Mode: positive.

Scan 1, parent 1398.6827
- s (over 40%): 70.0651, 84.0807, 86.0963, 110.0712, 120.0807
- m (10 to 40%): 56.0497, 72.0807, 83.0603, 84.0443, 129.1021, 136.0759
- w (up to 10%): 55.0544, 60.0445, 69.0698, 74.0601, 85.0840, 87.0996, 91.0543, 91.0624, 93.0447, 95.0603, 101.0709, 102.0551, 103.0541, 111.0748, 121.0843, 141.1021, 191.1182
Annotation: Small ions: 141.1021 C7H13N2O+, 136.0759 C8H10NO+, 129.1021 C6H13N2O+, 120.0807 C8H10N+, 110.0712 C5H8N3+, 102.0551 C4H8NO2+, 93.0447 C5H5N2+, 91.0543 C7H7+, 86.0963 C5H12N+, 84.0807 C5H10N+, 84.0443 C4H6NO+, 83.0603 C4H7N2+, 72.0807 C4H10N+, 70.0651 C4H8N+, 69.0698 C5H9+, 56.0497 C3H6N+. Elutes at 280 s.

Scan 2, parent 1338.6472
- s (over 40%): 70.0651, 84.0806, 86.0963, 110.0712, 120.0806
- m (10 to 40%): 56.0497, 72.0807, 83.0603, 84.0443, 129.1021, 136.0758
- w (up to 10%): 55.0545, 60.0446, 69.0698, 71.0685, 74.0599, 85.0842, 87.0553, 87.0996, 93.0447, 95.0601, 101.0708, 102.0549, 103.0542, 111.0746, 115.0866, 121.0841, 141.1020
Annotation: Small ions: 141.1020 C7H13N2O+, 136.0758 C8H10NO+, 129.1021 C6H13N2O+, 120.0806 C8H10N+, 110.0712 C5H8N3+, 93.0447 C5H5N2+, 86.0963 C5H12N+, 84.0806 C5H10N+, 84.0443 C4H6NO+, 83.0603 C4H7N2+, 72.0807 C4H10N+, 70.0651 C4H8N+, 69.0698 C5H9+, 60.0446 C2H6NO+, 56.0497 C3H6N+. Elutes at 280 s.

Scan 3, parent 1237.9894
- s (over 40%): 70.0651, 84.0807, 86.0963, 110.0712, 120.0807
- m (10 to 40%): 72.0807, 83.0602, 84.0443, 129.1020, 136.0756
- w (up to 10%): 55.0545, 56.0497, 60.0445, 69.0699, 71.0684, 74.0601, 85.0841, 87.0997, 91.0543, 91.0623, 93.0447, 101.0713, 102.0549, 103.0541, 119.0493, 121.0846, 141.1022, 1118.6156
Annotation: Small ions: 141.1022 C7H13N2O+, 136.0756 C8H10NO+, 129.1020 C6H13N2O+, 120.0807 C8H10N+, 110.0712 C5H8N3+, 103.0541 C8H7+, 102.0549 C4H8NO2+, 93.0447 C5H5N2+, 91.0543 C7H7+, 86.0963 C5H12N+, 84.0807 C5H10N+, 84.0443 C4H6NO+, 83.0602 C4H7N2+, 72.0807 C4H10N+, 70.0651 C4H8N+, 69.0699 C5H9+, 56.0497 C3H6N+, 55.0545 C4H7+. Elutes at 281 s.

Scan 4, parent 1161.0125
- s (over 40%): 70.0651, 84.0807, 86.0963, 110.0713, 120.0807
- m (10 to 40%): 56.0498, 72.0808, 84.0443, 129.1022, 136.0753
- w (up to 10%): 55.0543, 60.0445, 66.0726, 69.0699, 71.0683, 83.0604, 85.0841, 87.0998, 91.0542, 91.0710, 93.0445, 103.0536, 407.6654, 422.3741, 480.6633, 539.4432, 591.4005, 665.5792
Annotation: Small ions: 136.0753 C8H10NO+, 129.1022 C6H13N2O+, 120.0807 C8H10N+, 110.0713 C5H8N3+, 103.0536 C8H7+, 93.0445 C5H5N2+, 91.0542 C7H7+, 86.0963 C5H12N+, 84.0807 C5H10N+, 84.0443 C4H6NO+, 83.0604 C4H7N2+, 72.0808 C4H10N+, 70.0651 C4H8N+, 69.0699 C5H9+, 60.0445 C2H6NO+, 56.0498 C3H6N+, 55.0543 C4H7+. Elutes at 280 s.

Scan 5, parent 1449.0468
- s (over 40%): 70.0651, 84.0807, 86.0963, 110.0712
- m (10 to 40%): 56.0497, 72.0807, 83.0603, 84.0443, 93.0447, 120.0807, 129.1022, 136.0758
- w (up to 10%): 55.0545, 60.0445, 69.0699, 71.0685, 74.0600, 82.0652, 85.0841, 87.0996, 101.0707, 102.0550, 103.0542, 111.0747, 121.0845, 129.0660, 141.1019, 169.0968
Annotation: Small ions: 141.1019 C7H13N2O+, 136.0758 C8H10NO+, 129.1022 C6H13N2O+, 120.0807 C8H10N+, 110.0712 C5H8N3+, 103.0542 C8H7+, 102.0550 C4H8NO2+, 101.0707 C4H9N2O+, 93.0447 C5H5N2+, 86.0963 C5H12N+, 84.0807 C5H10N+, 84.0443 C4H6NO+, 83.0603 C4H7N2+, 72.0807 C4H10N+, 70.0651 C4H8N+, 69.0699 C5H9+, 60.0445 C2H6NO+, 56.0497 C3H6N+, 55.0545 C4H7+. Elutes at 280 s.

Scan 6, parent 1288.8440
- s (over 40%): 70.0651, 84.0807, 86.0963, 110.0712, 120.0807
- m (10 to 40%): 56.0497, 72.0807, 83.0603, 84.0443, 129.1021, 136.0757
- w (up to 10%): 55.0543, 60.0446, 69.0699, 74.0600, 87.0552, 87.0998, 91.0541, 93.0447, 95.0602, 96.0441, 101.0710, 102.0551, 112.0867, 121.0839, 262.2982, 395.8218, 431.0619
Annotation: Small ions: 136.0757 C8H10NO+, 129.1021 C6H13N2O+, 120.0807 C8H10N+, 110.0712 C5H8N3+, 102.0551 C4H8NO2+, 93.0447 C5H5N2+, 86.0963 C5H12N+, 84.0807 C5H10N+, 84.0443 C4H6NO+, 83.0603 C4H7N2+, 74.0600 C3H8NO+, 72.0807 C4H10N+, 70.0651 C4H8N+, 69.0699 C5H9+, 60.0446 C2H6NO+, 56.0497 C3H6N+. Elutes at 282 s.

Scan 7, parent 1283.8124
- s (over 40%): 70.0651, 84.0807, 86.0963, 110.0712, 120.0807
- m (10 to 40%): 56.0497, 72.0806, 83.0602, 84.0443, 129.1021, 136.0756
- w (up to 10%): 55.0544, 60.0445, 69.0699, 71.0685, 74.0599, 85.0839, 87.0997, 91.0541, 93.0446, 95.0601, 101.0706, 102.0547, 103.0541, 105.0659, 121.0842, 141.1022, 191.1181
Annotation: Small ions: 136.0756 C8H10NO+, 129.1021 C6H13N2O+, 120.0807 C8H10N+, 110.0712 C5H8N3+, 103.0541 C8H7+, 102.0547 C4H8NO2+, 101.0706 C4H9N2O+, 93.0446 C5H5N2+, 91.0541 C7H7+, 86.0963 C5H12N+, 84.0807 C5H10N+, 84.0443 C4H6NO+, 83.0602 C4H7N2+, 72.0806 C4H10N+, 70.0651 C4H8N+, 69.0699 C5H9+, 56.0497 C3H6N+, 55.0544 C4H7+. Elutes at 281 s.

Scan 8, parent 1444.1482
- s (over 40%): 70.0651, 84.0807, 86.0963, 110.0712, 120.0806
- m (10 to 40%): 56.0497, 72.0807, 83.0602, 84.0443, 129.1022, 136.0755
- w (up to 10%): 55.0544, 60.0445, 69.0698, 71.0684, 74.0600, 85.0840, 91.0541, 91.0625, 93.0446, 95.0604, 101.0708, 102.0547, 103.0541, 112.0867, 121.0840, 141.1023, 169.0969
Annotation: Small ions: 141.1023 C7H13N2O+, 136.0755 C8H10NO+, 129.1022 C6H13N2O+, 120.0806 C8H10N+, 110.0712 C5H8N3+, 102.0547 C4H8NO2+, 101.0708 C4H9N2O+, 93.0446 C5H5N2+, 86.0963 C5H12N+, 84.0807 C5H10N+, 84.0443 C4H6NO+, 83.0602 C4H7N2+, 72.0807 C4H10N+, 70.0651 C4H8N+, 69.0698 C5H9+, 60.0445 C2H6NO+, 56.0497 C3H6N+, 55.0544 C4H7+. Elutes at 281 s.

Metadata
Organism or sample type: Mus musculus
Acquired on: Q Exactive
Run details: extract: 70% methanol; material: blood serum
Title: BAAT knockout mouse metabolome
